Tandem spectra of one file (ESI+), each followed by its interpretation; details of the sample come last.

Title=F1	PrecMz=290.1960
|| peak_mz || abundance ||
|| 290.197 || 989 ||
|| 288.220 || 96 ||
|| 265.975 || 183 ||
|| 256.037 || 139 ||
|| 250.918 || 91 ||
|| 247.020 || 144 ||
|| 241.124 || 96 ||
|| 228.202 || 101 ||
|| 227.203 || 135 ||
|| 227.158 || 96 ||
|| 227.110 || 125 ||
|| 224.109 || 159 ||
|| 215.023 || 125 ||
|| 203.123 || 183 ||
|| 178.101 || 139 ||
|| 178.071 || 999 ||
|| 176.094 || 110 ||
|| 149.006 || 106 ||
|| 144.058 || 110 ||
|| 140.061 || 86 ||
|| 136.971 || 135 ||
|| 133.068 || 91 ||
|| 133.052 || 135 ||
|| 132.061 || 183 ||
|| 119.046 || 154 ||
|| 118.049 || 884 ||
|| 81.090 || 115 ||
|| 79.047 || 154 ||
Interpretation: Ion C14H28NO5+, likely [M+H]+ of C14H27NO5; structure open. Elutes at 161 s.

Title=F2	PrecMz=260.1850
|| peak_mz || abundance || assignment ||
|| 260.185 || 999 || C13H26NO4+ precursor ||
|| 253.204 || 70 ||  ||
|| 245.070 || 50 ||  ||
|| 243.092 || 55 ||  ||
|| 241.034 || 65 ||  ||
|| 230.002 || 37 ||  ||
|| 223.047 || 87 ||  ||
|| 223.024 || 70 ||  ||
|| 211.985 || 37 ||  ||
|| 211.764 || 45 ||  ||
|| 209.258 || 137 ||  ||
|| 203.183 || 92 ||  ||
|| 202.977 || 82 ||  ||
|| 184.971 || 82 ||  ||
|| 182.080 || 77 ||  ||
|| 168.974 || 80 ||  ||
|| 166.977 || 57 ||  ||
|| 159.963 || 75 ||  ||
|| 150.015 || 57 ||  ||
|| 149.065 || 95 ||  ||
|| 149.017 || 47 ||  ||
|| 148.060 || 977 || C5H10NO4+ loss of C8H16 ||
|| 143.087 || 45 || C11H11+ loss of C2H15NO4 ||
|| 130.035 || 67 ||  ||
|| 128.990 || 70 ||  ||
|| 102.055 || 110 || C4H8NO2+ loss of C9H18O2 ||
|| 102.034 || 67 || C7H4N+ loss of C6H22O4 ||
|| 88.037 || 452 ||  ||
Interpretation: Ion formula probably C13H26NO4+. Likely class: Carboxylic acids and derivatives. Elutes at 162 s.

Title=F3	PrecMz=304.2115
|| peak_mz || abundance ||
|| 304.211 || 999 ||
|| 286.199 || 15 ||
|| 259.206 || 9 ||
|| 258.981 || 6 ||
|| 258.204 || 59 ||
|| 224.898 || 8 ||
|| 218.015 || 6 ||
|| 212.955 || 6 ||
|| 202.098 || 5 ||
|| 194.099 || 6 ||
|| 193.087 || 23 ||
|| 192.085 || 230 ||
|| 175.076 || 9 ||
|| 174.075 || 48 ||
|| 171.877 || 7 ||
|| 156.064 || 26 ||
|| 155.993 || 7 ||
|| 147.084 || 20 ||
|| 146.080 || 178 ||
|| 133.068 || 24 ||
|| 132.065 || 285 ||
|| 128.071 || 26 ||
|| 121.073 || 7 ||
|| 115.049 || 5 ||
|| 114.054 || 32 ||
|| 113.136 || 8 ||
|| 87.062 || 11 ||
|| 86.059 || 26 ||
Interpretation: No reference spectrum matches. No confident formula. By mass alone: 132.065 C5H10NO3+, 86.059 C4H8NO+. Elutes at 160 s.

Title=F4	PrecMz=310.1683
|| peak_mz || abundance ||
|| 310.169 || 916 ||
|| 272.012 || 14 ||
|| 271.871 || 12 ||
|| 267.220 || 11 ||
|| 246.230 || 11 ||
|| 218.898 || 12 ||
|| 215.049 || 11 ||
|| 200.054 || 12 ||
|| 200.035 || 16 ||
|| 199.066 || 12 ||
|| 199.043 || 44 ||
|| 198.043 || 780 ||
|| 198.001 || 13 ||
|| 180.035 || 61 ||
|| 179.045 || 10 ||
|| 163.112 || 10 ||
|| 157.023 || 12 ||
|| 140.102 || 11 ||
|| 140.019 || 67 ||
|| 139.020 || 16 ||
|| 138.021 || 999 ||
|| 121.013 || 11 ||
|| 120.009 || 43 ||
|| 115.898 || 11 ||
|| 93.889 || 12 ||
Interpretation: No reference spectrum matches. Candidate ion formulas, none certain: C13H28NO5S+ (score 0.22, explains 53%); C16H25ClN3O+ (score 0.11, explains 53%). Elutes at 161 s.

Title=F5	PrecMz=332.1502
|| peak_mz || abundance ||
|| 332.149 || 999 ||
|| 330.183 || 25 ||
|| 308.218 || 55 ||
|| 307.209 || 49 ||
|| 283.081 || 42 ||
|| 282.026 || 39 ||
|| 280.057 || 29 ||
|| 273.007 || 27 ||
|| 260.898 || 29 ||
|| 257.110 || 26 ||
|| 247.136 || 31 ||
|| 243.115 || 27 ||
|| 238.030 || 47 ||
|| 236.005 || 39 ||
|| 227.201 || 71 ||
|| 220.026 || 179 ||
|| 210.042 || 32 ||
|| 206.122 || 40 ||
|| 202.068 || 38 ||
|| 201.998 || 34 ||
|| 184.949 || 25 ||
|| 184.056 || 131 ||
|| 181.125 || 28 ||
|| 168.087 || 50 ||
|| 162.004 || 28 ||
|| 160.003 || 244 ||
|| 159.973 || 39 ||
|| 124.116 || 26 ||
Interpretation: Ion formula probably C18H22NO5+. Another ion of the same compound would help confirm this. Elutes at 163 s.

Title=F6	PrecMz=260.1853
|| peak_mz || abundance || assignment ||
|| 260.184 || 865 || C13H26NO4+ precursor ||
|| 256.955 || 28 ||  ||
|| 254.051 || 28 ||  ||
|| 241.001 || 22 ||  ||
|| 236.037 || 21 ||  ||
|| 235.085 || 24 ||  ||
|| 232.054 || 29 ||  ||
|| 223.054 || 62 ||  ||
|| 202.974 || 21 ||  ||
|| 202.107 || 20 ||  ||
|| 196.983 || 22 ||  ||
|| 196.960 || 24 ||  ||
|| 184.987 || 52 ||  ||
|| 181.090 || 20 ||  ||
|| 168.981 || 21 ||  ||
|| 167.017 || 45 ||  ||
|| 149.013 || 48 ||  ||
|| 148.060 || 999 || C5H10NO4+ loss of C8H16 ||
|| 146.078 || 35 ||  ||
|| 139.112 || 34 ||  ||
|| 135.007 || 22 ||  ||
|| 131.000 || 77 ||  ||
|| 130.047 || 40 ||  ||
|| 103.057 || 21 ||  ||
|| 102.053 || 121 ||  ||
|| 89.043 || 35 ||  ||
|| 88.039 || 290 || C3H6NO2+ loss of C10H20O2 ||
|| 79.019 || 36 ||  ||
Interpretation: Ion formula probably C13H26NO4+. A better scan would help confirm this. Elutes at 160 s.

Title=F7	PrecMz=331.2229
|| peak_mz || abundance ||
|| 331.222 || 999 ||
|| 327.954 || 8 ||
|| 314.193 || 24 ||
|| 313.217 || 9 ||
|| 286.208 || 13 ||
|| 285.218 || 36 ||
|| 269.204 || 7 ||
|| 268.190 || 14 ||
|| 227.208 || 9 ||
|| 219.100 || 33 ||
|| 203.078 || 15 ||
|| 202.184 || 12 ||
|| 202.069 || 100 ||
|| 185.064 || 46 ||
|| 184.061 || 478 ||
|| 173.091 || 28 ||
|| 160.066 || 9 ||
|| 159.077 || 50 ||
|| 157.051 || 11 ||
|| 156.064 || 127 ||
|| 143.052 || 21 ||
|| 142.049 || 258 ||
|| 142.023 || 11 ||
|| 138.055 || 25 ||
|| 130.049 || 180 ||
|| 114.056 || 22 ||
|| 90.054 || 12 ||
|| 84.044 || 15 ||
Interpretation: Ion C16H31N2O5+, likely [M+H]+ of C16H30N2O5; structure open. Elutes at 158 s.

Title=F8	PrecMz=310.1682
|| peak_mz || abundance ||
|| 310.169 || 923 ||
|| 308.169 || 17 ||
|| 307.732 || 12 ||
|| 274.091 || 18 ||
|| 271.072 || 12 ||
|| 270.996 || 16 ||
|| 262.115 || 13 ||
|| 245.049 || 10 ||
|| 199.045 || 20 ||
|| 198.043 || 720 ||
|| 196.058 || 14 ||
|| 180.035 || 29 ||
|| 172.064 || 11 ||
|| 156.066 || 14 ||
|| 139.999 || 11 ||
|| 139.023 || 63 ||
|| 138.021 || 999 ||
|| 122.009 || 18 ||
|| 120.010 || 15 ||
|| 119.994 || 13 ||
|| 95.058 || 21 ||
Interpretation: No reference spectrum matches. Candidate ion formulas, none certain: C13H28NO5S+ (score 0.27, explains 56%); C16H25ClN3O+ (score 0.14, explains 51%). Elutes at 162 s.

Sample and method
Sample origin: Mus musculus
MS platform: Bruker impact HD (Q-TOF)
Preparation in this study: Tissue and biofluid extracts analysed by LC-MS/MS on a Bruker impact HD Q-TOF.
Sample metadata: time: embryonic day 17.5
Study: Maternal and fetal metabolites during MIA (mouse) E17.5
Tags: Microbiome, pregnancy, fetomaternal
MassIVE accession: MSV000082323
